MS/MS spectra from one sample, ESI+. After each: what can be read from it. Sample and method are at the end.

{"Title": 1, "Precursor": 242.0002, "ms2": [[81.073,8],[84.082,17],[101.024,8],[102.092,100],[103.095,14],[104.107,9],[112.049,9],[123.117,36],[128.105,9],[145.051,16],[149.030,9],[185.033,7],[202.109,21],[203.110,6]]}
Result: Likely inorganic or metal-containing ion. This scan alone may not settle the call. Observed at 0.2 min.

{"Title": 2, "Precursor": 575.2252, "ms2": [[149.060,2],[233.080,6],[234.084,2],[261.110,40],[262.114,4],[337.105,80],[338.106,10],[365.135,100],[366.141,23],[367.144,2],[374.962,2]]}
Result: C31H36NaO9+; most likely C31H36O9 as [M+Na]+. No structure assigned. Observed at 0.2 min.

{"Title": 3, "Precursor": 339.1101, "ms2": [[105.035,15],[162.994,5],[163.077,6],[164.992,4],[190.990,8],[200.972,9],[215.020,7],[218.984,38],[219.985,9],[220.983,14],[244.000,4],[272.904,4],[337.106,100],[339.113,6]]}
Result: Tentatively Diethylene glycol dibenzoate, O=C(OCCOCCOC(=O)c1ccccc1)c1ccccc1 (C18H18O5, [M+Na]+). The selected precursor is its M+2 isotope peak. Observed at 0.2 min.

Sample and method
Source: Homo sapiens
Mass spectrometer: maXis
Preparation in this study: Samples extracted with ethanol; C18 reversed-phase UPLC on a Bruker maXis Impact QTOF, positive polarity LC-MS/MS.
Clinical group: healthy late preterm infant
Material: oral cavity swab
Method: C18 RP-UPLC maXis Impact positive mode
Repository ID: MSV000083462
